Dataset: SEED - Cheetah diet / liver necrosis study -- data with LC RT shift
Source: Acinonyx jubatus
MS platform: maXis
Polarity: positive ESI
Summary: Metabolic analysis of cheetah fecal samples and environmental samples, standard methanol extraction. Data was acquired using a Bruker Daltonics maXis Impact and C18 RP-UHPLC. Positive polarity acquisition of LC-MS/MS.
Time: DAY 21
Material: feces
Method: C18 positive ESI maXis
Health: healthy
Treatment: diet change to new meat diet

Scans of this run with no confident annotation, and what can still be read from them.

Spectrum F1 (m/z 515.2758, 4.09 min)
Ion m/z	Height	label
84.0442	121	C4H6NO+
86.0964	565	C5H12N+
102.0543	388	C4H8NO2+
118.0865	162	C5H12NO2+
148.0039	195
157.1338	205	C8H17N2O+
185.1290	150	C9H17N2O2+
195.0790	111
197.1294	119
209.1349	139
215.1393	143	C10H19N2O3+
226.0811	156
228.1355	173
231.0974	458	C9H15N2O5+
231.1686	107
241.0815	240	C10H13N2O5+
243.1304	124
244.0909	423
259.0927	999	C10H15N2O6+
314.1669	128
326.1725	169	C17H26O6+•
354.1668	590	C18H26O7+•
355.1714	142
357.1755	139
372.1775	347
425.2001	251
428.2101	111	C27H28N2O3+•
443.2153	255
Annotation: Tentative composition C28H39N2O7+. Estimated probability 0.54.

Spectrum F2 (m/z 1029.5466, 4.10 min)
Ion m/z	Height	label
86.0964	192	C5H12N+
173.0928	175	C7H13N2O3+
189.0857	132
244.0932	247
259.0933	199	C11H11N6O2+
354.1678	237	C17H20N7O2+
357.1746	301
372.1783	313	C17H22N7O3+
425.2051	360
428.2136	285
443.2156	868
470.2622	185	C22H32N9O3+
528.2993	178
538.2863	177
541.3040	164
556.2991	333
587.3396	236
653.3110	123
670.3386	349
781.3716	138
782.3624	228	C30H54N8O16+•
799.3832	718
800.3873	229
895.4592	131	C37H67N8O17+ (loss of C8H10N2)
896.4493	138
912.4673	370
913.4636	190
1029.5449	999	C45H77N10O17+ (precursor)
Annotation: Tentative composition C45H77N10O17+. Estimated probability 0.65.

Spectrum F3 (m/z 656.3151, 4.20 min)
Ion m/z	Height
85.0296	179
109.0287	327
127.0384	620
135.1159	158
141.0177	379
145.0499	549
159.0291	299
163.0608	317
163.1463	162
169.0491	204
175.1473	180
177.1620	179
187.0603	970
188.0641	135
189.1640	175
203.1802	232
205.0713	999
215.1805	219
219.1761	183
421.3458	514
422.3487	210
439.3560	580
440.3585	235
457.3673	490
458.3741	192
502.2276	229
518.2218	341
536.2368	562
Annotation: Small ions: 127.0384 C6H7O3+, 109.0287 C6H5O2+.

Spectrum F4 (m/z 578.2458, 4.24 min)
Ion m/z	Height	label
126.0215	383	C2H8NO3S+
145.1045	85	C8H17S+
147.1172	154	C11H15+
149.1317	90	C11H17+
159.1155	83
173.1348	72	C10H21S+
193.1226	77	C12H17O2+
199.1470	99	C15H19+
213.1603	140
215.1802	210
227.1815	93	C14H27S+
245.1501	74
246.1606	68
309.2578	999	C23H33+
310.2625	227
319.2458	154	C21H35S+
337.2493	479
338.2558	102
355.2625	814	C24H35O2+
356.2660	178
462.2689	275
463.2713	68
480.2756	878	C26H42NO5S+ (loss of H2O4S)
481.2794	277
482.2792	64
498.2857	105
499.2948	88
534.2012	69
Annotation: C26H44NO9S2+; most likely C26H43NO9S2 as [M+H]+. No structure assigned. Likely class: Steroids and steroid derivatives. Estimated probability 0.90.
Chance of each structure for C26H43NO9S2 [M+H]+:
CC(CCC(=O)NCCS(=O)(=O)O)C1CCC2C3CCC4CC(OS(=O)(=O)O)CCC4(C)C3CC(=O)C12C (in silico) (15%)
other (85%)

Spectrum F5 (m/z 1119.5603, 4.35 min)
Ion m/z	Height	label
97.0270	47
109.0292	88	C6H5O2+
115.0396	56	C5H7O3+
127.0391	156	C6H7O3+
141.0177	129	C6H5O4+
145.0491	138	C6H9O4+
169.0493	82	C8H9O4+
187.0602	375	C8H11O5+
201.1655	48
203.1795	80	C15H23+
205.0710	999	C8H13O6+
206.0732	132
241.0730	69
247.0797	51
283.0824	70
301.0975	58
319.1025	115	C13H19O9+
337.1137	98	C13H21O10+
381.3156	50	C27H41O+
421.3477	282
422.3518	125
423.3599	74
439.3562	436	C30H47O2+
440.3600	174
457.3678	234	C30H49O3+
553.3890	61
597.3728	50
615.3869	58
Annotation: C54H87O24+; most likely C54H86O24 as [M+H]+. No structure assigned. Estimated probability 0.89.

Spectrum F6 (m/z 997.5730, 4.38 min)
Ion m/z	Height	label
132.1017	54	C6H14NO2+
227.1765	51
228.1354	123
256.1432	145	C15H18N3O+
284.1413	354
285.1453	50
324.2245	58
355.2091	49
371.1946	68
383.2077	303	C21H27N4O3+
384.2108	95
389.2068	67
488.2710	103
496.2898	111
510.3055	62
511.2685	188
512.2650	81
609.3756	186
610.3812	58
640.3082	182
641.3141	68
737.4343	70
771.4020	999	C37H55N8O10+
772.4074	396
773.4100	75
866.4731	67	C43H64N9O10+ (loss of C6H13NO2)
867.4666	60
997.5746	432	C49H77N10O12+ (precursor)
Annotation: Tentative composition C49H77N10O12+. Estimated probability 0.69.

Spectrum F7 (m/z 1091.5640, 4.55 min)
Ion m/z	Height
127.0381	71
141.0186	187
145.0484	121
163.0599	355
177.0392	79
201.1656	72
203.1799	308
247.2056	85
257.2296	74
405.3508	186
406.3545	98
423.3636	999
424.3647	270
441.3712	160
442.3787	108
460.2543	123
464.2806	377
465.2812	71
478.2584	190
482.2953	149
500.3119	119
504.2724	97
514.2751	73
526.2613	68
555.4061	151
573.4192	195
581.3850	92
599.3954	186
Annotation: The ion is C53H87O23+.

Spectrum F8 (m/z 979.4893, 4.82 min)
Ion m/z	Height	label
141.0160	46	C4H6NaO4+
163.0598	41	C6H11O5+
189.1638	43	C14H21+
321.0834	41
421.3491	65
439.3561	125	C30H47O2+
440.3694	64
457.3700	186
458.3719	134
507.1332	65
615.3858	50	C34H56NaO8+
979.4885	999	C48H76NaO19+ (precursor)
Annotation: C48H76NaO19+; most likely C48H76O19 as [M+Na]+. No structure assigned. This scan alone may not settle the call. Estimated probability 0.77.

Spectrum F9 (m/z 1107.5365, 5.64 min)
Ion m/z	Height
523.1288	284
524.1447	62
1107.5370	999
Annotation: Tentative composition C54H84NaO22+. This scan alone may not settle the call.

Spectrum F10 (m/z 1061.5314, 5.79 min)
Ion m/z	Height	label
85.0285	27	C4H5O2+
127.0380	34	C6H7O3+
145.0499	52	C6H9O4+
205.1573	17
301.0941	21
385.1185	12
415.1258	10
423.3626	33	C30H47O+
459.1020	15
460.1080	11
477.1220	354
478.1218	63	C24H23NaO9+•
479.1293	12
548.2485	13
769.9269	10
841.9579	15
914.9807	12
933.4472	17
1061.5305	999	C53H82NaO20+ (precursor)
Annotation: Tentatively 3-Rha(1-2)Ara(1-2)GluA-22-DDMP Soyasaponenol B (NMR), CC1=C(O)C(=O)CC(OC2CC(C)(C)CC3C4=CCC5C6(C)CCC(OC7OC(C(=O)O)C(O)C(O)C7OC7OCC(O)C(O)C7OC7OC(C)C(O)C(O)C7O)C(C)(CO)C6CCC5(C)C4(C)CCC23C)O1 or a related isomer (C53H82O20, [M+Na]+). Likely class: Organooxygen compounds. Estimated probability 0.58.
Chance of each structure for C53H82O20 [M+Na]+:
3-Rha(1-2)Ara(1-2)GluA-22-DDMP Soyasaponenol B (NMR), CC1=C(O)C(=O)CC(OC2CC(C)(C)CC3C4=CCC5C6(C)CCC(OC7OC(C(=O)O)C(O)C(O)C7OC7OCC(O)C(O)C7OC7OC(C)C(O)C(O)C7O)C(C)(CO)C6CCC5(C)C4(C)CCC23C)O1 (42%)
other (58%)

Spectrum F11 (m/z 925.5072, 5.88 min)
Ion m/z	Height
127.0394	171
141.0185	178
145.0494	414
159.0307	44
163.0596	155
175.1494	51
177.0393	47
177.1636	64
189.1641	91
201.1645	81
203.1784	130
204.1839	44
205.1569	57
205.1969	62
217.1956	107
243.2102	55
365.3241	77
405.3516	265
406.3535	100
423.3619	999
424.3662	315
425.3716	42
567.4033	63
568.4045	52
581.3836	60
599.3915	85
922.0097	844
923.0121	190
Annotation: Small ions: 145.0494 C6H9O4+, 141.0185 C6H5O4+.

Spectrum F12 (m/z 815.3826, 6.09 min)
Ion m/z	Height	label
99.0042	22
135.1138	26
141.0202	20
149.1318	32
185.0058	31
189.1646	44
191.1795	47	C14H23+
199.0219	26
201.0044	24
201.1658	33
203.0168	225	C5H8NaO7+
203.1819	51
205.1960	71
217.0326	37
241.0344	68	C10H9O7+
247.1699	73	C16H23O2+
285.0197	27
359.0277	53
361.0374	999	C11H14NaO12+
362.0435	108
377.0328	129	C11H14NaO13+
378.0370	32
379.0457	64	C20H11O8+
393.3485	35
439.3614	149
440.3647	59
697.3892	32
815.3837	239	C41H60NaO15+ (precursor)
Annotation: C41H60NaO15+; most likely C41H60O15 as [M+Na]+. No structure assigned. Estimated probability 0.74.
Chance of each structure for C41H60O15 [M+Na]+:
Betavulgaroside II, CC1(C)CCC2(C(=O)O)CCC3(C)C(=CCC4C5(C)CCC(OC6OC(C(=O)O)C7OC(O)(C(=O)O)C(OCC(=O)O)OC7C6O)C(C)(C)C5CCC43C)C2C1 (18%)
CC1(C)CCC2(C(=O)O)C=CC3(C)C(=CCC4C5(C)CCC(OC6OC(C(=O)O)C(O)C(OC(OCC(=O)O)C(O)C(=O)O)C6O)C(C)(C)C5CCC43C)C2C1 (in silico) (3%)
other (79%)

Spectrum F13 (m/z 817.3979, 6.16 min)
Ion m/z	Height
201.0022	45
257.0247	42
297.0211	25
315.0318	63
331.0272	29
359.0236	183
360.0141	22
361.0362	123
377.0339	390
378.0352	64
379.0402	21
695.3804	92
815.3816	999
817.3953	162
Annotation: The ion is C41H62NaO15+.

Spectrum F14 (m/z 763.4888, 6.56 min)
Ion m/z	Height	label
237.1080	34
393.2397	999	C24H34NaO3+
394.2430	151
411.2491	307	C24H36NaO4+
412.2516	109
Annotation: Tentative composition C48H68NaO6+. Likely class: Steroids and steroid derivatives. Estimated probability 0.64.

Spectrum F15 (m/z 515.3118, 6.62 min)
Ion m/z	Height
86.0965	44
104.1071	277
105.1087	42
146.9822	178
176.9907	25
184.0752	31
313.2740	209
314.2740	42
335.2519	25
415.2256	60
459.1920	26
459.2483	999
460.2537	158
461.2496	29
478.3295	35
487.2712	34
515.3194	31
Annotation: Precursor loses C4H8 to 459.2483. Small ions: 104.1071 C5H14NO+. Commonly read as 104.1071 (choline), though other structures fit.

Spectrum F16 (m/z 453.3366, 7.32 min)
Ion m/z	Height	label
95.0857	98	C7H11+
107.0842	66
119.0846	103	C9H11+
121.1010	81	C9H13+
125.0954	96	C8H13O+
131.0837	87
157.1000	84	C12H13+
159.1177	265
171.1144	107
173.1320	225	C13H17+
174.1367	69
185.1281	68
187.1480	126	C14H19+
189.1659	87
201.1633	115	C15H21+
213.1631	205	C16H21+
225.1629	109	C17H21+
243.1757	88
245.1874	79
269.1881	79
271.2044	106	C19H27O+ (loss of C11H18O2)
297.2252	68
309.2216	66	C22H29O+ (loss of C8H16O2)
311.2368	999	C22H31O+ (loss of C8H14O2)
312.2409	286
435.3275	141
436.3287	93
453.3381	313	C30H45O3+ (precursor)
Annotation: C30H45O3+; most likely C30H44O3 as [M+H]+. No structure assigned. Likely class: Prenol lipids. Estimated probability 0.78.
Chance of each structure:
CC(=CCCC(CO)C1CCC2(C)C3=C(CCC12C)C1(C)CCC(=O)C(C)(C)C1CC3)C(=O)O as [M+H-H2O]+ (9%)
CC(=CC=CC(C)C1CCC2(C)C3CCC4C(C)(C)C(=O)CCC45CC35CCC12C)C(=O)O as [M+H]+ (7%)
Ganodermalactone X, CC1=CCC(C(C)C2CCC3(C)C4=C(CCC23C)C2(C)CCC(=O)C(C)(C)C2CC4)OC1=O as [M+H]+ (7%)
other (77%)
